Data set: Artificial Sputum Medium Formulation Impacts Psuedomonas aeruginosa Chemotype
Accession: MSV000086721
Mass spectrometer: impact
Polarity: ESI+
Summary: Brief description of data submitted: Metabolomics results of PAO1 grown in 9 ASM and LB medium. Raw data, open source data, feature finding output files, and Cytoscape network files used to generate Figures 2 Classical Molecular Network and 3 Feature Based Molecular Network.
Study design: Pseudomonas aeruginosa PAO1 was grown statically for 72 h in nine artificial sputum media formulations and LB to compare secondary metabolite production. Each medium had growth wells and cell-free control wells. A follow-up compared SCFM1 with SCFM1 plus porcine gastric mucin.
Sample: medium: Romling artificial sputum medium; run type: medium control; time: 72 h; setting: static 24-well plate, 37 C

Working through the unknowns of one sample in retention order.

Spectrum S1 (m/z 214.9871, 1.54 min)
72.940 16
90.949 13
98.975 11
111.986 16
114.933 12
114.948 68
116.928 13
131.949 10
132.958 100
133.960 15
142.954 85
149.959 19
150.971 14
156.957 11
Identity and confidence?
Reads as inorganic or metal-containing ion.

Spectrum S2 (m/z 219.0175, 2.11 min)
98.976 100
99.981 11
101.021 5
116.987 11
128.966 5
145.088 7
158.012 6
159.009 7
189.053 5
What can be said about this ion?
Reads as inorganic or metal-containing ion.

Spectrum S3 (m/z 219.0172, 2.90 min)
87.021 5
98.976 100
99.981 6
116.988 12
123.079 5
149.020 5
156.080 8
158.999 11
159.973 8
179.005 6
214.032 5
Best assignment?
Reads as inorganic or metal-containing ion.

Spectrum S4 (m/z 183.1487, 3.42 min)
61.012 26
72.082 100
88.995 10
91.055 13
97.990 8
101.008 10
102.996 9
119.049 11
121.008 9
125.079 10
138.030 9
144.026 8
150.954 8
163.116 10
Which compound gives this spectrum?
Ion formula probably C10H19N2O+. A better scan would help confirm this. Some main peaks are unassigned, so the spectrum may be mixed.

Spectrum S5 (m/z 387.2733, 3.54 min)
146.060 3
173.132 3
178.121 29 C11H16NO+
203.021 3
205.131 100 C10H18N2NaO+
206.133 24
207.138 3
245.070 3
256.813 3
262.873 3
266.106 4
287.975 3
328.183 3
338.128 3
Best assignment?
Ion formula probably C20H36N4NaO2+. A better scan would help confirm this.

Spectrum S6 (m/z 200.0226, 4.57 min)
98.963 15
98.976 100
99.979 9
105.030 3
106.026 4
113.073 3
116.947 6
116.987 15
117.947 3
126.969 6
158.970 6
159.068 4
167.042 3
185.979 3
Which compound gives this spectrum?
Reads as inorganic or metal-containing ion.

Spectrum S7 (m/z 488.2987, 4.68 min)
84.084 1
150.931 1
204.072 2
297.246 1
337.251 2
412.281 2
413.269 15 C26H37O4+
414.275 2
415.777 1
470.155 2
470.288 10 C26H41NNaO5+
471.291 3
474.259 2
488.298 100 C26H43NNaO6+ precursor
What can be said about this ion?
Likely formula C26H43NO6 ([M+Na]+, ion C26H43NNaO6+). Likely class: Steroids and steroid derivatives.

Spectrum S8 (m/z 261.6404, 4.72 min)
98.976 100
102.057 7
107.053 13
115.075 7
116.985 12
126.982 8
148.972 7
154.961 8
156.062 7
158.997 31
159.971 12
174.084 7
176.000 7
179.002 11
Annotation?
Reads as inorganic or metal-containing ion. A better scan would help confirm this.

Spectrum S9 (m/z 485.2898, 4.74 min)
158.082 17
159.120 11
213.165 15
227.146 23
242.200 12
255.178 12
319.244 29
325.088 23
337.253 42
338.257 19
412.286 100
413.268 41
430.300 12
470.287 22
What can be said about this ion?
No formula scored well. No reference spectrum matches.

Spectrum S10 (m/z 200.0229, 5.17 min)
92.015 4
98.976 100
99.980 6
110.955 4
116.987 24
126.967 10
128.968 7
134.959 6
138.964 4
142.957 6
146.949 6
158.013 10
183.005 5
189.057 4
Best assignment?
Reads as inorganic or metal-containing ion.

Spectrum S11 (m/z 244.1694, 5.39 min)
96.088 3
119.020 3
124.025 3
125.033 3
143.015 4
154.083 7
159.067 71
160.071 9
160.994 6
172.076 15 C11H10NO+
173.081 7
185.077 4
188.106 4 C12H14NO+
244.170 100 C16H22NO+ precursor
What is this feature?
Likely formula C16H21NO ([M+H]+, ion C16H22NO+). A better scan would help confirm this.
Structure candidates for C16H21NO [M+H]+, most likely first: HHQ, CCCCCCCc1cc(=O)c2ccccc2[nH]1 (0.27) | 2-(5-methylhexyl)-1H-quinolin-4-one, CC(C)CCCCc1cc(=O)c2ccccc2[nH]1 (0.04) | other (0.69)

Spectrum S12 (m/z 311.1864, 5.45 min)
85.029 7 C4H5O2+
109.030 8
110.033 7
125.060 13 C7H9O2+
135.043 11 C8H7O2+
153.053 10 C8H9O3+
181.047 10
191.105 14 C12H15O2+
204.113 7
209.117 100 C12H17O3+
210.120 7
237.115 19
238.118 10
255.124 9
Annotation?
Likely formula C17H26O5 ([M+H]+, ion C17H27O5+).

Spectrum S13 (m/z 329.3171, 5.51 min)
71.090 2
85.100 2
98.985 15
124.945 2
139.118 2
145.107 2
174.992 2
176.991 2
178.997 2
211.207 5 C14H27O+
231.077 2
266.844 3
268.263 100 C17H34NO+
269.268 21
Annotation?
Ion formula probably C19H41N2O2+. A better scan would help confirm this.
Structure candidates for C19H40N2O2 [M+H]+, most likely first: N,N-dimethyl-3-(tetradecanoylamino)propan-1-amine oxide, CCCCCCCCCCCCCC(=O)NCCC[N+](C)(C)[O-] (0.35) | other (0.65)

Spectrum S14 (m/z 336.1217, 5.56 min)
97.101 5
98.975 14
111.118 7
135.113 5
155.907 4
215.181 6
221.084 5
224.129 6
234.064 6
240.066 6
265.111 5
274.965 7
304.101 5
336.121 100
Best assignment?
Ion formula probably C18H19NNaO4+. A better scan would help confirm this.

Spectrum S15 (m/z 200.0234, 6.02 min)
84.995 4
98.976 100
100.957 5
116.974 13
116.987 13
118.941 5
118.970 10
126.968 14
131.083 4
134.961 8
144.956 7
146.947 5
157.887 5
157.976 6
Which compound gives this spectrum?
Reads as inorganic or metal-containing ion.

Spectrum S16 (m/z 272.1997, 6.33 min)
111.081 2 C7H11O+
121.104 2
123.017 2
159.068 38
160.075 7 C10H10NO+
172.077 16
173.077 3
184.078 3
185.076 3
186.094 4
200.106 2 C13H14NO+
209.113 2
254.248 2
272.201 100 C18H26NO+ precursor
What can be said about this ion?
Likely formula C18H25NO ([M+H]+, ion C18H26NO+). A better scan would help confirm this.
Structure candidates for C18H25NO [M+H]+, most likely first: 2-Nonylquinolin-4(1h)-One, CCCCCCCCCc1cc(=O)c2ccccc2[nH]1 (0.33) | other (0.67)

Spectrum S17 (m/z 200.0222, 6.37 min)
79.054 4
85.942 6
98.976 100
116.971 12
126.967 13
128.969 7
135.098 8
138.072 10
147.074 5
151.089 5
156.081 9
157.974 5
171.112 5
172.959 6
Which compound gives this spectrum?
Reads as inorganic or metal-containing ion.

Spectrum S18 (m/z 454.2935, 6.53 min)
71.074 8
86.097 9 C5H12N+
95.086 12 C7H11+
99.116 6 C7H15+
115.947 7
141.127 9 C9H17O+
184.074 13
185.077 8
212.088 8
282.278 14 C18H36NO+
303.218 10
313.275 100 C19H37O3+
314.277 35
339.174 7
Annotation?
Ion formula probably C21H45NO7P+. Likely class: Glycerophospholipids.

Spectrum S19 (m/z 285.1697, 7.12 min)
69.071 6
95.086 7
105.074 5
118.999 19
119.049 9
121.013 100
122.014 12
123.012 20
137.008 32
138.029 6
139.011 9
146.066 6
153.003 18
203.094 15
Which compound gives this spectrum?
Ion formula probably C15H25O5+. The call may need more than this one scan.

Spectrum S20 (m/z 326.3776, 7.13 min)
121.014 12
122.013 1
123.017 1
137.008 5
153.003 1
184.205 2 C12H26N+
185.210 1
186.221 25 C12H28N+
187.225 2
203.092 2
219.086 1
221.102 1
285.170 1
326.378 100 C22H48N+ precursor
Annotation?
Likely Didecyl-dimethylammonium, CCCCCCCCCC[N+](C)(C)CCCCCCCCCC or a close isomer (C22H48N, [M]+). Likely class: Organonitrogen compounds. A better scan would help confirm this.
Structure candidates for C22H48N [M]+, most likely first: Didecyl-dimethylammonium, CCCCCCCCCC[N+](C)(C)CCCCCCCCCC (0.27) | other (0.73)

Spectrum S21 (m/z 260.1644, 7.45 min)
98.976 16
99.981 5
101.062 10
130.068 4
159.000 5
175.062 47
175.088 6
176.067 8
188.071 7 C11H10NO2+
189.003 4
189.083 5
197.016 5
260.165 100 C16H22NO2+ precursor
What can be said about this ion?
Likely formula C16H21NO2 ([M+H]+, ion C16H22NO2+). A better scan would help confirm this.
Structure candidates for C16H21NO2 [M+H]+, most likely first: 2-heptyl-3-hydroxy-4(1H)-Quinolone, CCCCCCCc1nc2ccccc2c(O)c1O (0.29) | other (0.71)

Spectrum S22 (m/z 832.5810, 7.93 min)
86.098 3
146.982 12 C2H5NaO4P+
184.073 100
185.076 10
210.076 2
489.240 2
627.537 2
649.517 11
650.523 7
651.531 2
773.508 12 C43H75NaO8P+
774.514 5
782.567 3
832.584 19 C46H84NNaO8P+ precursor
Identity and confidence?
Ion formula probably C46H84NNaO8P+. Likely class: Glycerophospholipids.

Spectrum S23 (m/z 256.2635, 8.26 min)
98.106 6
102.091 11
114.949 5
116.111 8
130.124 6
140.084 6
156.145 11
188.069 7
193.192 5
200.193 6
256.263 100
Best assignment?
Ion formula probably C16H34NO+.

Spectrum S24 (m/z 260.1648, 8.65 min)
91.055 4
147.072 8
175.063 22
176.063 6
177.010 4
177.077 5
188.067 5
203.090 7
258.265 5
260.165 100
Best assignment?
[M+H]+ of C16H21NO2; a weak lead is 2-heptyl-3-hydroxy-4(1H)-Quinolone, CCCCCCCc1nc2ccccc2c(O)c1O or something close to it.

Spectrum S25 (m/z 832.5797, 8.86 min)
86.097 4 C5H12N+
146.982 20 C2H5NaO4P+
184.073 100
185.075 4
627.532 2
647.503 2
649.516 16
650.523 8
651.527 2
773.506 15 C43H75NaO8P+
774.512 9
775.514 2
830.568 2
832.579 26 C46H84NNaO8P+ precursor
Annotation?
Ion formula probably C46H84NNaO8P+. Likely class: Glycerophospholipids.

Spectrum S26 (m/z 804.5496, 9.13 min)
86.097 16 C5H12N+
146.981 100 C2H5NaO4P+
184.072 63
599.505 11
603.535 11
621.485 69
622.489 23
623.494 7
625.514 28
745.475 52 C41H71NaO8P+
746.481 24
747.486 8
749.507 26
804.551 80 C44H80NNaO8P+ precursor
Best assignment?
A weak lead: PC 36:4, C44H80NO8P, [M+Na]+.

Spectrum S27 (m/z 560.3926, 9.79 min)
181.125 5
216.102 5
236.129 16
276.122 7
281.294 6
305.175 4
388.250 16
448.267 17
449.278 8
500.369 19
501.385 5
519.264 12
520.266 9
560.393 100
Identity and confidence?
Ion formula probably C31H55NNaO6+. A better scan would help confirm this.

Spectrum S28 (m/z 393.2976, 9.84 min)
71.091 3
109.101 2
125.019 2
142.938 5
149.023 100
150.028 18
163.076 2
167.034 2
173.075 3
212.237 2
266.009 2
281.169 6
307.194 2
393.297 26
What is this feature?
Likely formula C22H42O4 ([M+Na]+, ion C22H42NaO4+).

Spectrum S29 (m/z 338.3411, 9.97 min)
69.071 43 C5H9+
83.086 84 C6H11+
95.087 47
97.102 97 C7H13+
100.076 54 C5H10NO+
107.086 63 C8H11+
111.080 52 C7H11O+
114.092 50 C6H12NO+
121.101 46 C9H13+
128.107 49 C7H14NO+
135.117 100 C10H15+
303.305 45 C22H39+
321.313 48 C22H41O+
338.340 75 C22H44NO+ precursor
What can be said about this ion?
Likely formula C22H43NO ([M+H]+, ion C22H44NO+). Likely class: Fatty Acyls.
